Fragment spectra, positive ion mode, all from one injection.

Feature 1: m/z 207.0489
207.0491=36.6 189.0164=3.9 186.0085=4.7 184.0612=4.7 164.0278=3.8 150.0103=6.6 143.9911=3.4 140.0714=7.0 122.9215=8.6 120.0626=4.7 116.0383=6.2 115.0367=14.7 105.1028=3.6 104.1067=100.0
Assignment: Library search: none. Formula: undetermined. Eluted at 16 s.

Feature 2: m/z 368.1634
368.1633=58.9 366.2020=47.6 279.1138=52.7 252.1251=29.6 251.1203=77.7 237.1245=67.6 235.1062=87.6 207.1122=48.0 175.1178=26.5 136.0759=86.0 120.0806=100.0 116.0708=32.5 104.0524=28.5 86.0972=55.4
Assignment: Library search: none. Tentative formulas, best first: C17H26N3O4S+ (90% of fragment height). Low-mass fragments fit 120.0806 C8H10N+, 116.0708 C5H10NO2+, 86.0972 C5H12N+. Often a marker: 120.0806 (phenylalanine immonium), 86.0972 (leucine or isoleucine immonium); isomers are possible. Eluted at 144 s.

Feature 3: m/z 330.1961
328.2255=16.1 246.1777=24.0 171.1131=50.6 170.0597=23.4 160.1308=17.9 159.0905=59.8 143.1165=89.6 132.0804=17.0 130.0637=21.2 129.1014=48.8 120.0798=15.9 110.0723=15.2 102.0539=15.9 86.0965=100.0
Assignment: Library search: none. Formula: undetermined. Low-mass fragments fit 132.0804 C9H10N+, 102.0539 C4H8NO2+, 86.0965 C5H12N+. Often a marker: 86.0965 (leucine or isoleucine immonium); isomers are possible. Eluted at 174 s.

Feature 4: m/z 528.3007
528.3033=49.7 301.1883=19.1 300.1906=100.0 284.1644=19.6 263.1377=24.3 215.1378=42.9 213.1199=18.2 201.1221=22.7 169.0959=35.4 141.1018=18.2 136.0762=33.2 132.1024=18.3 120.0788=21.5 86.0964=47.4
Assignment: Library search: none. Formula: undetermined. Low-mass fragments fit 86.0964 C5H12N+. Often a marker: 86.0964 (leucine or isoleucine immonium); isomers are possible. Eluted at 187 s.

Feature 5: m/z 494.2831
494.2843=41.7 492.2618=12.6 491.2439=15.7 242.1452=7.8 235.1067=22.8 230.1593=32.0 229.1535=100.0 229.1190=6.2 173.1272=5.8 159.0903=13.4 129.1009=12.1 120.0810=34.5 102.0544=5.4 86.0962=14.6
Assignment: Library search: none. Formula: undetermined. Low-mass fragments fit 120.0810 C8H10N+, 102.0544 C4H8NO2+, 86.0962 C5H12N+. Often a marker: 120.0810 (phenylalanine immonium); isomers are possible. Eluted at 195 s.

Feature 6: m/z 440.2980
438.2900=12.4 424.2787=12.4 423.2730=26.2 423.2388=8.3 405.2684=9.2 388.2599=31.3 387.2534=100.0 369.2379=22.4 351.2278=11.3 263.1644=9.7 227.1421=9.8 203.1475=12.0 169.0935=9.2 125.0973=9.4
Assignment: Tentative composition C24H42NO6+. Class: Steroids and steroid derivatives. Eluted at 300 s.
Peak formulas, by exact mass: 227.1421: C16H19O+; 263.1644: C16H23O3+ (C8H19NO3 lost); 351.2278: C24H31O2+ (H11NO4 lost); 369.2379: C24H33O3+ (H9NO3 lost); 387.2534: C24H35O4+ (2 H2O + NH3 lost); 423.2730: C24H39O6+ (NH3 lost)
Ranked candidates for C24H38O6 [M+NH4]+: CC(CCC(=O)O)C1CCC2C3C(O)CC4CC(O)CCC4(C)C3C(=O)C(O)C12C 0.07; CC(CCC(=O)O)C1CCC2C(C(=O)O)C(C3(C)CCCCC3C(=O)O)CCC12C 0.03; not listed 0.90

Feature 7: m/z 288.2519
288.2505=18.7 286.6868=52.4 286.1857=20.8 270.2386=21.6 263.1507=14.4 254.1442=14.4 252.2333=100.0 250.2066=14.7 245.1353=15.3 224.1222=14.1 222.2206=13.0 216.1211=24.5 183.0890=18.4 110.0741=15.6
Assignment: Tentative composition C16H34NO3+. Some main peaks are unassigned, so the spectrum may be mixed. Eluted at 307 s.

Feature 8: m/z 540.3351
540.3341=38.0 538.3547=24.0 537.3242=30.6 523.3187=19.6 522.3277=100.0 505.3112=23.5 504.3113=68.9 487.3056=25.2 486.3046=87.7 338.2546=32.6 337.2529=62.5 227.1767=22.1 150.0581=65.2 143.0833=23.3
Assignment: [M+H]+ of C29H49NO6S; best candidate, uncertain: Met-CA, CSCCC(NC(=O)CCC(C)C1CCC2C3C(O)CC4CC(O)CCC4(C)C3CC(O)C12C)C(=O)O. Class: Steroids and steroid derivatives. Eluted at 344 s.
Peak formulas, by exact mass: 150.0581: C5H12NO2S+; 227.1767: C17H23+; 337.2529: C21H37OS+; 338.2546: C16H36NO6+; 486.3046: C29H44NO3S+ (3 H2O lost); 504.3113: C29H46NO4S+ (2 H2O lost); 522.3277: C29H48NO5S+ (H2O lost); 540.3341: C29H50NO6S+ (precursor)
Ranked candidates for C29H49NO6S [M+H]+: Met-CA, CSCCC(NC(=O)CCC(C)C1CCC2C3C(O)CC4CC(O)CCC4(C)C3CC(O)C12C)C(=O)O 0.55; not listed 0.45

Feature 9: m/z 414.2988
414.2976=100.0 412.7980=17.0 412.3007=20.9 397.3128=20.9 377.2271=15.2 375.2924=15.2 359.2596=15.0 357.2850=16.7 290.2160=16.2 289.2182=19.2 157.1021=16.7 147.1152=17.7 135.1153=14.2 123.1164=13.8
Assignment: Tentative composition C26H40NO3+. A better scan would help confirm this. Eluted at 362 s.

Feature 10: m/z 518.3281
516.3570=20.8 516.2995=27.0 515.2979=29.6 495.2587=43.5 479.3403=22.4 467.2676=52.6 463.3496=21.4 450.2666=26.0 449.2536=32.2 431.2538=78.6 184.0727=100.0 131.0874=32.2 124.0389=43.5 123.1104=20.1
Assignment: Ion formula C26H49NO7P+; adduct and structure open. A better scan would help confirm this. Eluted at 403 s.

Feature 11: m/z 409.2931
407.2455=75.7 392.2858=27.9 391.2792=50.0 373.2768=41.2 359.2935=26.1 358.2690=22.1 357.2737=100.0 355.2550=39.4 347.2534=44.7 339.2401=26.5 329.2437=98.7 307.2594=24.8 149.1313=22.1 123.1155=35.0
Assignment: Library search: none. Formula: undetermined. Eluted at 420 s.

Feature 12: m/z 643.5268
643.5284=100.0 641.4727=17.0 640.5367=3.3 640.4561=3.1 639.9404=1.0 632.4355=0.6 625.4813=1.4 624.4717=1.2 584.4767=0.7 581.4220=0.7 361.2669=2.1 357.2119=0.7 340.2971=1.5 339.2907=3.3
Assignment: Tentative composition C41H71O5+. Eluted at 676 s.

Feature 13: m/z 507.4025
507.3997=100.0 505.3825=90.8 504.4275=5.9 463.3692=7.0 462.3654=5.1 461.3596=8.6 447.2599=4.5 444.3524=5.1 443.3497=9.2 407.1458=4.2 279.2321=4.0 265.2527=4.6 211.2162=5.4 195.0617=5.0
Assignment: Tentative composition C31H55O5+. Eluted at 727 s.

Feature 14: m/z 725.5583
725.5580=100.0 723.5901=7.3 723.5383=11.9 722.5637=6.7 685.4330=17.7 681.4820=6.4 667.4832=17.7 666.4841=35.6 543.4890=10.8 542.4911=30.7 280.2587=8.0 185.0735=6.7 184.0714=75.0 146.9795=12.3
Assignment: Tentatively the lipid SM 36:4;O2 (C41H77N2O6P, [M+H]+). Eluted at 761 s.
Peak formulas, by exact mass: 184.0714: C5H15NO4P+; 542.4911: C36H64NO2+ (C5H14NO4P lost); 666.4841: C38H69NO6P+ (C3H9N lost); 667.4832: C37H68N2O6P+ (C4H10 lost); 725.5580: C41H78N2O6P+ (precursor)

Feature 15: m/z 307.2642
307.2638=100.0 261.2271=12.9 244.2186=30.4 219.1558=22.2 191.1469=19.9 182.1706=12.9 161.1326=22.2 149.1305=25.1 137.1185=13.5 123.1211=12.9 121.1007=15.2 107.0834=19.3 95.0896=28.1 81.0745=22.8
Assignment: Ion formula C20H35O2+; adduct and structure open. A better scan would help confirm this. Some main peaks are unassigned, so the spectrum may be mixed. Eluted at 821 s.

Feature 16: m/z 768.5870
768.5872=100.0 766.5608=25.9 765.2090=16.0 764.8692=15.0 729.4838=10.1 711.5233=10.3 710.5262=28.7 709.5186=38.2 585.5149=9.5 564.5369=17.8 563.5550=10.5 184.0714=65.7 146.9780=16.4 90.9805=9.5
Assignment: Tentative composition C44H83NO7P+. Eluted at 881 s.
Peak formulas, by exact mass: 184.0714: C5H15NO4P+; 563.5550: C41H71+; 709.5186: C41H74O7P+ (C3H9N lost); 768.5872: C44H83NO7P+ (precursor)

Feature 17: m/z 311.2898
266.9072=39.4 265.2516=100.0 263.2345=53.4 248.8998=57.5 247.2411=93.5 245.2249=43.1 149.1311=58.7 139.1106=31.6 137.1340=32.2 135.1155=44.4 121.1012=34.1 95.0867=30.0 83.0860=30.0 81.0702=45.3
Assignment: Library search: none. Formula: undetermined. Low-mass fragments fit 95.0867 C7H11+, 83.0860 C6H11+, 81.0702 C6H9+. Eluted at 899 s.

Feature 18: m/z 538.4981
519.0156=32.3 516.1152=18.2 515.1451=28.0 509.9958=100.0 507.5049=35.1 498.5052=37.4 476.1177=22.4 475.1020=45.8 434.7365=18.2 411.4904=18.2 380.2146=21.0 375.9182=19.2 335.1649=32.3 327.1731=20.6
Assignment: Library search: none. Formula: undetermined. Eluted at 899 s.

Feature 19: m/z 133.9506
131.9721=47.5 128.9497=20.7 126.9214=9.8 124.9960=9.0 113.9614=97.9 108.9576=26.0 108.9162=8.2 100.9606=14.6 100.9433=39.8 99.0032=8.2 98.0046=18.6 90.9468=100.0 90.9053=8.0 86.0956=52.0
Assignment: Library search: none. Formula: undetermined. Eluted at 899 s.

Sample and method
Species: Mus musculus
Instrument: maXis
Study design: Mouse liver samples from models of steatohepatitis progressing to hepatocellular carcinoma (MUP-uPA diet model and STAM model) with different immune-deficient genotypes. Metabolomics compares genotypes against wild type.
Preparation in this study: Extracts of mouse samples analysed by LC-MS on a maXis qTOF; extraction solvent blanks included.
Genotype: wild type
Model: MUP-uPA
Dataset: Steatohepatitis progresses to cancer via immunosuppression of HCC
